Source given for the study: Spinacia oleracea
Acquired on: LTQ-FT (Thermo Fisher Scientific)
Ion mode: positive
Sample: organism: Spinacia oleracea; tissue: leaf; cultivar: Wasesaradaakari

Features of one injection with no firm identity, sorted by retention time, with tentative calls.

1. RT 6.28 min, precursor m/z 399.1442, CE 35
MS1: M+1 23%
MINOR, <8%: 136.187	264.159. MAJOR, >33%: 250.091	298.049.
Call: [M]+ of C15H23N6O5S; best candidate, uncertain: S-adenosyl-L-methionine, C[S+](CCC(N)C(=O)O)CC1OC(n2cnc3c(N)ncnc32)C(O)C1O.
Ranked candidates for C15H23N6O5S [M]+: S-adenosyl-L-methionine, C[S+](CCC(N)C(=O)O)CC1OC(n2cnc3c(N)ncnc32)C(O)C1O, p=0.66; not listed, p=0.34
Annotated peaks: 298.049 = C11H12N3O5S+ loss of C4H11N3

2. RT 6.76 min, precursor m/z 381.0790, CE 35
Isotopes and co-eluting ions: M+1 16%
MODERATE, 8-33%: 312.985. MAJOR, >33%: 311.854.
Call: Likely inorganic or metal-containing ion. This scan alone may not settle the call.

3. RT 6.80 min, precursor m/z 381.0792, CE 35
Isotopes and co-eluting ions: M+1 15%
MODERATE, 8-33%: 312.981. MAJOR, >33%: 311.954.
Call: Likely inorganic or metal-containing ion.

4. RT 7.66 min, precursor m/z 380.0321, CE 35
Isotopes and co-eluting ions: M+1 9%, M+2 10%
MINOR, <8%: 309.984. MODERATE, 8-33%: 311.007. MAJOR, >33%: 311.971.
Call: Likely inorganic or metal-containing ion. This scan alone may not settle the call.

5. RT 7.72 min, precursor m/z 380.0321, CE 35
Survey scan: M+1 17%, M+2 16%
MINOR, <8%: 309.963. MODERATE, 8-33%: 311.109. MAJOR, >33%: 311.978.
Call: Likely inorganic or metal-containing ion. This scan alone may not settle the call.

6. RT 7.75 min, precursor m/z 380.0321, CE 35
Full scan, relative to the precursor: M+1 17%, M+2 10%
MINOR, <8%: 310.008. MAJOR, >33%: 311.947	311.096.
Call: Likely inorganic or metal-containing ion. This scan alone may not settle the call.

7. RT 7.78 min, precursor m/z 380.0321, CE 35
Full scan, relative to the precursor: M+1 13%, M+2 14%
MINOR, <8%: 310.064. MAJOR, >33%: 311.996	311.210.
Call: Likely inorganic or metal-containing ion. This scan alone may not settle the call.

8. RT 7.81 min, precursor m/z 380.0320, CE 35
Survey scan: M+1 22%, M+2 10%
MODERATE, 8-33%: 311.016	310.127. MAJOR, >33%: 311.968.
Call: Likely inorganic or metal-containing ion. This scan alone may not settle the call.

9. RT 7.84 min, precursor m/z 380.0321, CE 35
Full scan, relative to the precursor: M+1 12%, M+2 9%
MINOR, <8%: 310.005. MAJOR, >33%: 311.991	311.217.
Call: Likely inorganic or metal-containing ion. This scan alone may not settle the call.

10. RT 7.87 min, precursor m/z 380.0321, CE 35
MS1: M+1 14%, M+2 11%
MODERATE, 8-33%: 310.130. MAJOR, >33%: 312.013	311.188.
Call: Likely inorganic or metal-containing ion. This scan alone may not settle the call.

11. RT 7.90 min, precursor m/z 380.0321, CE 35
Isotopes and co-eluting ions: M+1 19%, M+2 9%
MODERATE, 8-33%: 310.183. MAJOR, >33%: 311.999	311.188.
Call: Likely inorganic or metal-containing ion. This scan alone may not settle the call.

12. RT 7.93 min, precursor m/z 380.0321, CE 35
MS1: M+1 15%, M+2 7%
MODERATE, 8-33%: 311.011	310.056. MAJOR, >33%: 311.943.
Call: Likely inorganic or metal-containing ion. This scan alone may not settle the call.

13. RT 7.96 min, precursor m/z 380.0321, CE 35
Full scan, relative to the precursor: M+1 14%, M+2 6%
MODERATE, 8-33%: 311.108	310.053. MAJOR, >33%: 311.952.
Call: Likely inorganic or metal-containing ion. This scan alone may not settle the call.

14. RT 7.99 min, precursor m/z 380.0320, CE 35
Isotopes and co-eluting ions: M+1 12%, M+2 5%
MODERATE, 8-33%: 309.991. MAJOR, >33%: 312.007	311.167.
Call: Likely inorganic or metal-containing ion. This scan alone may not settle the call.

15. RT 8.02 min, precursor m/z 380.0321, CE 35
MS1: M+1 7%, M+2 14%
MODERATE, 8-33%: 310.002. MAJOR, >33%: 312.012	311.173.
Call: Likely inorganic or metal-containing ion. This scan alone may not settle the call.

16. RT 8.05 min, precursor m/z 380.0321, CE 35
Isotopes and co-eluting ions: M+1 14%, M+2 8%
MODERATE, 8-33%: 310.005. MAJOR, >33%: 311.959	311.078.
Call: Likely inorganic or metal-containing ion. This scan alone may not settle the call.

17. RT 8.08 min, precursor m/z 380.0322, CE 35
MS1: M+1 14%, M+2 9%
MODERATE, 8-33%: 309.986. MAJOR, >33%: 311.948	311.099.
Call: Likely inorganic or metal-containing ion. This scan alone may not settle the call.

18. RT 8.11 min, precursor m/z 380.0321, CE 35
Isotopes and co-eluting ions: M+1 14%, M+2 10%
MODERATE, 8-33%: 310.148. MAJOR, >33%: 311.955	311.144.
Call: Likely inorganic or metal-containing ion. This scan alone may not settle the call.

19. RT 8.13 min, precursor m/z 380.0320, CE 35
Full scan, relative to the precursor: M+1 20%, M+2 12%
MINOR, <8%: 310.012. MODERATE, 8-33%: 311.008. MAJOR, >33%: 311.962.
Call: Likely inorganic or metal-containing ion. This scan alone may not settle the call.

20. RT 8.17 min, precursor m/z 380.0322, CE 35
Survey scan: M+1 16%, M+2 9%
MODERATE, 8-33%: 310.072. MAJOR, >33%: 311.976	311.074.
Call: Likely inorganic or metal-containing ion. This scan alone may not settle the call.

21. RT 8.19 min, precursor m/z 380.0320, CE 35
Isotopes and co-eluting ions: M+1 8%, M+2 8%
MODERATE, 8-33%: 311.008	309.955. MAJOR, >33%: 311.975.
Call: Likely inorganic or metal-containing ion. This scan alone may not settle the call.

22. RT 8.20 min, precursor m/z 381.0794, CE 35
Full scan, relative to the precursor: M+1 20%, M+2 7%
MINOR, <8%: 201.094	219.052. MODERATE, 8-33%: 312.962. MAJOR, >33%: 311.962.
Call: Likely inorganic or metal-containing ion. This scan alone may not settle the call.

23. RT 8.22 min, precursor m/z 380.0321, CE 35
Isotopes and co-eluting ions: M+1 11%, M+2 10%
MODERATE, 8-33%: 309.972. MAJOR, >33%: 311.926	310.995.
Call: Likely inorganic or metal-containing ion. This scan alone may not settle the call.

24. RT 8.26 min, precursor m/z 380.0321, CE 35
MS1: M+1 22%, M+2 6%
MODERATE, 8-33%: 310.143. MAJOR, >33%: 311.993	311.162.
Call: Likely inorganic or metal-containing ion. This scan alone may not settle the call.

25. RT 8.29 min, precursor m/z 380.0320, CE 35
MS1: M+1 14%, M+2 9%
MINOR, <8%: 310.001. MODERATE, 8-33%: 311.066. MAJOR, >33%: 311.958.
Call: Likely inorganic or metal-containing ion. This scan alone may not settle the call.

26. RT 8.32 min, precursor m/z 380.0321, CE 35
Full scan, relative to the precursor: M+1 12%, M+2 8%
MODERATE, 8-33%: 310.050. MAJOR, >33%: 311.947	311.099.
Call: Likely inorganic or metal-containing ion. This scan alone may not settle the call.

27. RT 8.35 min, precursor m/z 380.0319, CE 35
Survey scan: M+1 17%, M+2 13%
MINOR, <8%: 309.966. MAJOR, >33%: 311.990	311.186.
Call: Likely inorganic or metal-containing ion. This scan alone may not settle the call.

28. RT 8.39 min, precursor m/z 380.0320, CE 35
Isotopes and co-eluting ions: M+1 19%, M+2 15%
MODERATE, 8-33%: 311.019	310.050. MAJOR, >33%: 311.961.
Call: Likely inorganic or metal-containing ion. This scan alone may not settle the call.

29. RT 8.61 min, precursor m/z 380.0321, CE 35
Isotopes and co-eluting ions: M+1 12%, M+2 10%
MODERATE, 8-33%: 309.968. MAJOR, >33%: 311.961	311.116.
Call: Likely inorganic or metal-containing ion. This scan alone may not settle the call.

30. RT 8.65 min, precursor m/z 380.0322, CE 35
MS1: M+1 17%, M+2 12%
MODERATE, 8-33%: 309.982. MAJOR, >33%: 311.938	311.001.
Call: Likely inorganic or metal-containing ion. This scan alone may not settle the call.
